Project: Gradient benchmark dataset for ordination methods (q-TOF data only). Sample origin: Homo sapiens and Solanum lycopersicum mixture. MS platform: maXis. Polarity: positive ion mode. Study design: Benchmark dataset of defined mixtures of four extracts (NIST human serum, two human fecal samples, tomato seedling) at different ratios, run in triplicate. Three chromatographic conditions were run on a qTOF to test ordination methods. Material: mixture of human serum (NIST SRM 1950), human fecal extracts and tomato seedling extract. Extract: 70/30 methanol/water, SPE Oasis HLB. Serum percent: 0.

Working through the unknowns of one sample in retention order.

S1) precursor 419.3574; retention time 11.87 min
109.0644 (4, C7H9O+), 136.0509 (8), 137.0587 (100, C8H9O2+), 138.0636 (14), 149.0954 (6, C10H13O+), 150.0683 (4), 163.0745 (19, C10H11O2+), 177.0903 (96, C11H13O2+), 178.0940 (13), 191.1060 (44, C12H15O2+), 192.1081 (4), 255.2110 (10), 273.2209 (4, C19H29O+), 400.3307 (6)
Best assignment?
[M+H]+ of C27H46O3; a weak lead is Cc1cc(O)cc2c1OC(C)(CCCC(C)CCCC(C)CCCC(C)CO)CC2 or something close to it. Confidence 0.52.
Possible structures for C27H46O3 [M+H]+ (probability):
- Cc1cc(O)cc2c1OC(C)(CCCC(C)CCCC(C)CCCC(C)CO)CC2 49%
- none of these 51%

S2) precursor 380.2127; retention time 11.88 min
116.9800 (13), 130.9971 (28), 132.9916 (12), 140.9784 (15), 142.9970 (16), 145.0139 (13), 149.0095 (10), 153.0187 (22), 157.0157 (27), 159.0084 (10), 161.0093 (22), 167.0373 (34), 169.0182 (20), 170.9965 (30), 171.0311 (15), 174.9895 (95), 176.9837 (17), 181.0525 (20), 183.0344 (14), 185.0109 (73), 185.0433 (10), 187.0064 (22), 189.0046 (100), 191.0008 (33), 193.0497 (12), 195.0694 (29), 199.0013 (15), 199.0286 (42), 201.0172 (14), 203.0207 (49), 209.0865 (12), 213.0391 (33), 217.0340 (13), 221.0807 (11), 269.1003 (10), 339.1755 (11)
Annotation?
Reads as metal adduct ion. Confidence 0.60.

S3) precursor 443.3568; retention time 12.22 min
119.0841 (5, C9H11+), 137.0708 (4), 149.0964 (40, C10H13O+), 155.9870 (5), 159.1162 (5, C12H15+), 165.0892 (100, C10H13O2+), 166.0977 (7), 167.0697 (5, C9H11O3+), 173.1331 (5, C13H17+), 175.1080 (11), 175.1499 (11, C13H19+), 177.0862 (5), 185.1305 (4, C14H17+), 188.0912 (4), 189.0926 (9, C12H13O2+), 189.1287 (14, C13H17O+), 191.1018 (9), 197.0772 (5), 201.1309 (5), 205.1229 (11, C13H17O2+), 217.1910 (5), 229.1932 (4, C17H25+), 255.2155 (4), 380.2332 (4)
What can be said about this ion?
Best ion formula, uncertain: C29H47O3+. This scan alone may not settle the call. Confidence 0.90.

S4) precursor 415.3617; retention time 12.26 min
123.0786 (5, C8H11O+), 151.0747 (100, C9H11O2+), 152.0788 (10), 161.1332 (17, C12H17+), 177.0901 (12, C11H13O2+), 191.1066 (32, C12H15O2+), 205.1228 (7, C13H17O2+), 255.2105 (9, C19H27+), 273.2216 (23, C19H29O+)
Which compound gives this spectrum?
Best ion formula, uncertain: C28H47O2+. Confidence 0.87.
Possible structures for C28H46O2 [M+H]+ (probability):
- CC(C)=CCCC(C)CCCC(C)CCCC1(C)CCc2cc(O)c(C)c(C)c2O1 24%
- CC(C)=CCCC(C)CCCC(C)CCCC1(C)CCc2c(C)c(O)cc(C)c2O1 13%
- none of these 63%

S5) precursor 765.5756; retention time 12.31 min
215.1783 (5, C16H23+), 245.1528 (6, C16H21O2+), 309.2575 (21, C23H33+), 310.2606 (6), 337.2525 (14, C24H33O+), 339.2679 (6, C24H35O+), 355.2632 (68, C24H35O2+), 356.2668 (20), 357.2784 (100, C24H37O2+), 358.2826 (21), 373.2736 (18, C24H37O3+), 374.2772 (5), 729.5418 (18, C48H73O5+ (loss of 2 H2O)), 730.5481 (9)
Identity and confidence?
Best ion formula, uncertain: C48H77O7+. Confidence 0.51.
Possible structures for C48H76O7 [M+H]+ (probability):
- CC(CCC(=O)OC1CCC2(C)C(CCC3C2CC(O)C2(C)C(C(C)CCC(=O)O)CCC32)C1)C1CCC2C3CCC4CC(O)CCC4(C)C3CC(=O)C12C 15%
- none of these 85%

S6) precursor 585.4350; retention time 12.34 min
105.0692 (19, C8H9+), 107.0842 (22, C8H11+), 109.1005 (100, C8H13+), 117.0681 (15, C9H9+), 119.0829 (15), 131.0850 (18, C10H11+), 133.0986 (24), 135.1170 (20, C10H15+), 143.0881 (14), 145.1004 (49, C11H13+), 147.1148 (12), 157.1008 (48, C12H13+), 158.1014 (11), 159.1158 (43, C12H15+), 171.1166 (34, C13H15+), 173.1305 (31, C13H17+), 175.1473 (37, C13H19+), 183.1177 (18, C14H15+), 185.0953 (13, C13H13O+), 185.1340 (16, C14H17+), 187.1485 (14, C14H19+), 195.1165 (21, C15H15+), 197.1305 (45, C15H17+), 198.1347 (16), 201.1644 (21, C15H21+), 208.1251 (11), 209.1322 (27, C16H17+), 211.1477 (17, C16H19+), 212.1536 (17), 221.1531 (32, C14H21O2+), 223.1459 (22, C17H19+), 224.1523 (19), 235.1433 (12), 237.1650 (15, C18H21+), 239.1793 (13, C18H23+), 558.0109 (30)
What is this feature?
Likely formula C40H56O3 ([M+H]+, ion C40H57O3+). Confidence 0.79.
Possible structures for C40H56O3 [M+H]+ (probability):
- Antheraxanthin, CC(C=CC=C(C)C=CC1=C(C)CC(O)CC1(C)C)=CC=CC=C(C)C=CC=C(C)C=CC12OC1(C)CC(O)CC2(C)C 24%
- capsanthin, CC(C=CC=C(C)C=CC(=O)C1(C)CC(O)CC1(C)C)=CC=CC=C(C)C=CC=C(C)C=CC1=C(C)CC(O)CC1(C)C 21%
- CC(=O)CCCC(C)(C)C(=O)C=CC(C)=CC=CC(C)=CC=CC=C(C)C=CC=C(C)C=CC12OC1(C)CCCC2(C)C 4%
- none of these 51%

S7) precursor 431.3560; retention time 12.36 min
121.0672 (4), 122.0653 (8), 123.0781 (6), 150.0675 (52), 151.0389 (4, C8H7O3+), 151.0749 (100, C9H11O2+), 152.0833 (13), 159.1150 (5, C12H15+), 163.0733 (10, C10H11O2+), 166.0828 (5), 175.1080 (4), 177.0893 (5, C11H13O2+), 189.0904 (8, C12H13O2+), 191.1052 (44, C12H15O2+), 192.1092 (5), 355.2664 (4), 357.2778 (6, C24H37O2+ (loss of C4H10O)), 373.1716 (8), 414.3482 (48), 415.3569 (18)
Best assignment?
Best ion formula, uncertain: C28H47O3+. This scan alone may not settle the call. Confidence 0.73.

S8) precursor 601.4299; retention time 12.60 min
119.0848 (12, C9H11+), 121.0968 (14), 133.0988 (14), 135.0774 (10), 143.0850 (11, C11H11+), 145.1012 (22, C11H13+), 147.0813 (23, C10H11O+), 151.0742 (13, C9H11O2+), 157.0990 (17), 159.1159 (15, C12H15+), 163.1119 (16, C11H15O+), 165.0900 (80, C10H13O2+), 171.1163 (16, C13H15+), 181.1219 (12, C11H17O2+), 183.1151 (12, C14H15+), 185.1332 (15, C14H17+), 189.1267 (12, C13H17O+), 190.1348 (10), 197.1319 (18, C15H17+), 203.1433 (36, C14H19O+), 204.1446 (11), 207.1400 (16, C13H19O2+), 211.1463 (18, C16H19+), 221.1532 (100, C14H21O2+), 222.1546 (26), 234.1620 (12), 247.1689 (24, C16H23O2+), 287.2000 (14, C19H27O2+), 299.1983 (12, C20H27O2+), 313.2160 (11, C21H29O2+), 325.2210 (15), 340.2369 (33), 352.2385 (15), 365.2466 (14, C25H33O2+), 427.2859 (14, C27H39O4+), 440.2893 (15)
What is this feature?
Best ion formula, uncertain: C40H57O4+. Confidence 0.79.

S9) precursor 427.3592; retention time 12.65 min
95.0863 (6, C7H11+), 105.0668 (6), 109.1006 (9, C8H13+), 121.1003 (14, C9H13+), 123.1096 (6), 131.0845 (6, C10H11+), 133.0966 (6), 137.0869 (5), 137.1274 (5), 149.1298 (6), 151.1377 (5), 159.1138 (6), 161.1288 (9), 163.0721 (5), 165.0894 (100, C10H13O2+), 166.0942 (12), 175.1526 (4), 205.1802 (6), 215.1833 (4), 217.1208 (4, C14H17O2+), 243.1974 (5), 358.2894 (5), 427.3599 (4, C29H47O2+ (precursor))
Best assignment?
Best ion formula, uncertain: C29H47O2+. This scan alone may not settle the call. Confidence 0.77.
Possible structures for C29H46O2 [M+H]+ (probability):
- CC(C)=CCCC(C)=CCCC(C)CCCC1(C)CCc2c(C)c(O)c(C)c(C)c2O1 10%
- C=CC(C(C)CCC=C(C)CCCC(C)C)C1(C)CCc2c(C)c(O)c(C)c(C)c2O1 3%
- CC(C)=CCCC(C)CCCC(C)=CCCC1(C)CCc2c(C)c(O)c(C)c(C)c2O1 (in silico) 3%
- none of these 84%

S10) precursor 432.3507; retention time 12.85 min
93.0687 (5, C7H9+), 103.0517 (4), 120.0793 (100, C8H10N+), 121.0841 (8), 131.0508 (5, C9H7O+), 149.0573 (7), 150.0698 (7), 151.0749 (22, C9H11O2+), 165.0882 (8), 166.0875 (42, C9H12NO2+), 189.0123 (6), 191.1028 (8), 351.1804 (5)
Which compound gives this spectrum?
[M+H]+ of C27H45NO3; a weak lead is N-Stearoyl phenylalanine, CCCCCCCCCCCCCCCCCC(=O)NC(Cc1ccccc1)C(=O)O or something close to it. Likely class: Carboxylic acids and derivatives. Confidence 0.61.
Possible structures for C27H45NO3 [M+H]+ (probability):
- N-Stearoyl phenylalanine, CCCCCCCCCCCCCCCCCC(=O)NC(Cc1ccccc1)C(=O)O 61%
- none of these 39%

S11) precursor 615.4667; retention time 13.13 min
119.0879 (12), 158.1057 (16), 181.1198 (15, C9H18NaO2+), 223.1281 (13, C11H20NaO3+), 225.1117 (11), 319.2212 (19, C18H32NaO3+), 329.2437 (100), 330.2449 (19), 333.2035 (26), 335.2245 (98, C20H31O4+), 337.2347 (45), 339.2470 (22, C18H36NaO4+), 340.2570 (12), 479.4389 (11, C29H60NaO3+), 483.3551 (11), 558.0137 (14), 597.4024 (13), 597.4561 (12), 599.4899 (10), 613.3835 (20), 613.4440 (89)
What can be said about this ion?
Best ion formula, uncertain: C36H64NaO6+. This scan alone may not settle the call. Confidence 0.70.

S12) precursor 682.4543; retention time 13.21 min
95.0824 (16), 107.0876 (12), 109.1006 (38, C8H13+), 119.0836 (14, C9H11+), 120.0435 (12, C7H6NO+), 121.1016 (17, C9H13+), 123.1152 (16, C9H15+), 133.1013 (20, C10H13+), 138.0538 (33, C7H8NO2+), 147.1158 (25, C11H15+), 159.1181 (15, C12H15+), 161.1327 (21, C12H17+), 175.1490 (19, C13H19+), 177.1624 (16, C13H21+), 185.1304 (13, C14H17+), 187.1484 (20, C14H19+), 189.1627 (95, C14H21+), 191.1777 (16, C14H23+), 201.1637 (55, C15H21+), 203.1806 (100, C15H23+), 204.1845 (16), 213.1646 (21, C16H21+), 215.1799 (26, C16H23+), 227.1790 (21, C17H23+), 229.1951 (12, C17H25+), 241.1964 (19, C18H25+), 243.2101 (17, C18H27+), 255.2120 (13, C19H27+), 405.3510 (70, C30H45+), 406.3525 (27), 423.3619 (40, C30H47O+), 527.3901 (53, C37H51O2+), 528.3920 (28), 538.5164 (34), 539.5261 (19), 573.4862 (19)
What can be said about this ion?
[M+H]+ of C44H59NO5; a weak lead is 7-Epizucchini factor A, CC1(COC(=O)c2ccccc2)CCC2(C)CCC3(C)C4=C(CCC3(C)C2C1)C1(C)CCC(OC(=O)c2ccc(N)cc2)C(C)(C)C1CC4O or something close to it. Confidence 0.51.
Possible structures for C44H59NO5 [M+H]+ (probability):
- 7-Epizucchini factor A, CC1(COC(=O)c2ccccc2)CCC2(C)CCC3(C)C4=C(CCC3(C)C2C1)C1(C)CCC(OC(=O)c2ccc(N)cc2)C(C)(C)C1CC4O 29%
- none of these 71%

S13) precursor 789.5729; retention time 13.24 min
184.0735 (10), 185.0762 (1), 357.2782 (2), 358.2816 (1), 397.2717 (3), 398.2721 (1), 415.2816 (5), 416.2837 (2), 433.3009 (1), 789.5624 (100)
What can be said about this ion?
Best ion formula, uncertain: C42H82N2O9P+. This scan alone may not settle the call. Confidence 0.52.

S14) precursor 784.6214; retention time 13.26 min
184.0739 (100), 339.2696 (5), 357.2795 (76, C24H37O2+), 358.2802 (16)
Identity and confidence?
Best ion formula, uncertain: C45H87NO7P+. Confidence 0.65.

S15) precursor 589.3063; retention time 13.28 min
288.1461 (14), 299.1388 (10, C17H19N2O3+), 301.1552 (100), 302.1580 (18)
What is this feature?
[M+H]+ of C33H40N4O6; a weak lead is CCC1=C(C)C(=O)NC1=Cc1[nH]c(Cc2[nH]c(CC3=NC(=O)C(C)=C3CC)c(CCC(=O)O)c2C)c(C)c1CCC(=O)O or something close to it. Confidence 0.50.
Possible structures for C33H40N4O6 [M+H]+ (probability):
- CCC1=C(C)C(=Cc2[nH]c(Cc3[nH]c(C=C4NC(=O)C(CC)=C4C)c(C)c3CCC(=O)O)c(CCC(=O)O)c2C)NC1=O 25%
- CCC1=C(C)C(=Cc2[nH]c(Cc3[nH]c(C=C4NC(=O)C(C)=C4CC)c(C)c3CCC(=O)O)c(CCC(=O)O)c2C)NC1=O 20%
- CCC1=C(C)C(=O)N=C1Cc1[nH]c(Cc2[nH]c(CC3=NC(=O)C(C)=C3CC)c(C)c2CCC(=O)O)c(CCC(=O)O)c1C 6%
- CCC1=C(C)C(=O)NC1=Cc1[nH]c(Cc2[nH]c(CC3=NC(=O)C(C)=C3CC)c(CCC(=O)O)c2C)c(C)c1CCC(=O)O 4%
- none of these 45%

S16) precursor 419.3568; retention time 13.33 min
121.0621 (6), 137.0590 (46, C8H9O2+), 138.0657 (14), 149.0952 (6, C10H13O+), 150.0669 (20), 163.0737 (10, C10H11O2+), 175.0751 (11, C11H11O2+), 177.0902 (100, C11H13O2+), 178.0913 (9), 191.1068 (8, C12H15O2+)
Identity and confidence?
Likely formula C27H46O3 ([M+H]+, ion C27H47O3+). This scan alone may not settle the call. Confidence 0.84.
Possible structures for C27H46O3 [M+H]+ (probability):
- Cc1cc(O)cc2c1OC(C)(CCCC(C)CCCC(C)CCCC(C)CO)CC2 40%
- none of these 60%
